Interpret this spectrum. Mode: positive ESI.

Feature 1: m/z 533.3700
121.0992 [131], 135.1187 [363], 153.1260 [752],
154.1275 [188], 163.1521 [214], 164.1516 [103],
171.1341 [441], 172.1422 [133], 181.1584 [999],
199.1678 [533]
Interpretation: Tentatively CCCCCCCCCC(CC(=O)OC(CCCCCCC)CC(=O)O)OC1OC(C)C(O)C(O)C1O or a related isomer (C28H52O9, [M+H]+). Class: Fatty Acyls. This scan alone may not settle the call. Eluted at 5.8 min.
Peak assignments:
  121.0992 C9H13+
  153.1260 C10H17O+
  181.1584 C12H21O+
  199.1678 C12H23O2+
Ranked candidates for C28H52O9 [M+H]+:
  CCCCCCCCCC(CC(=O)OC(CCCCCCC)CC(=O)O)OC1OC(C)C(O)C(O)C1O (24%)
  CCCCCCCCCC(CC(=O)O)OC(=O)CC(CCCCCCC)OC1OC(C)C(O)C(O)C1O (17%)
  other (59%)

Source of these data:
Organism: Pseudomonas aeruginosa
MS platform: microTOF LC
Extract: ethyl acetate/methanol
Genotype: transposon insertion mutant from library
Strain: PA14
Data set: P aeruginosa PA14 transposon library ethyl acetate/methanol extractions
Keywords: proteomics
Accession: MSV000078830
